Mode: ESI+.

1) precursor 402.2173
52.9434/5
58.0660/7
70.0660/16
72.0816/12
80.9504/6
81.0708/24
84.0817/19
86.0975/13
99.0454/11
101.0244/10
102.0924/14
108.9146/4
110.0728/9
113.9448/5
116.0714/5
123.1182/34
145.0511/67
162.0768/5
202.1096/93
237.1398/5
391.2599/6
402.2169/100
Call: Ion formula probably C20H28N5O4+. This scan alone may not settle the call. Elutes at 213 s.
Candidates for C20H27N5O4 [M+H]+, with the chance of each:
  6% CC(C)C(NC(=O)C(N)Cc1cnc[nH]1)C(=O)NC(Cc1ccccc1)C(=O)O
  6% CC(C)C(NC(=O)C(Cc1ccccc1)NC(=O)C(N)Cc1cnc[nH]1)C(=O)O
  3% CC(C)C(N)C(=O)NC(Cc1cnc[nH]1)C(=O)NC(Cc1ccccc1)C(=O)O
  85% other
Annotated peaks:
  58.0660 = C3H8N+
  70.0660 = C4H8N+
  72.0816 = C4H10N+
  81.0708 = C6H9+
  84.0817 = C5H10N+
  86.0975 = C5H12N+
  101.0244 = C4H5O3+
  102.0924 = C5H12NO+
  116.0714 = C5H10NO2+
  145.0511 = C7H5N4+
  202.1096 = C10H12N5+
  237.1398 = C16H17N2+
  402.2169 = C20H28N5O4+ (precursor)

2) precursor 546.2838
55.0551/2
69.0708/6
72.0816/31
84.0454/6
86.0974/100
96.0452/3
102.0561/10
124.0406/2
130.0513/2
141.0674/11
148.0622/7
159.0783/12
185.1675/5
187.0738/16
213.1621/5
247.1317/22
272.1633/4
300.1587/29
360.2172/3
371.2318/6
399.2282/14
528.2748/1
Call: Small ions: 102.0561 C4H8NO2+, 86.0974 C5H12N+, 84.0454 C4H6NO+, 72.0816 C4H10N+, 69.0708 C5H9+. Candidate ion formulas, none certain: C31H41NNaO6+ (score 0.10, explains 90%). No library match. Elutes at 213 s.

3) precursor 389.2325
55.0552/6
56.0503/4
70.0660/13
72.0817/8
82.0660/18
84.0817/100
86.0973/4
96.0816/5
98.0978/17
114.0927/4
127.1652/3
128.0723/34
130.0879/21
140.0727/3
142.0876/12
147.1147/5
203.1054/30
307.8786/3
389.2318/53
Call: Small ions: 84.0817 C5H10N+, 82.0660 C5H8N+, 72.0817 C4H10N+, 70.0660 C4H8N+, 55.0552 C4H7+. Formula: undetermined. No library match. Elutes at 214 s.

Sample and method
Organism: Mus musculus
Acquired on: Q Exactive
Title: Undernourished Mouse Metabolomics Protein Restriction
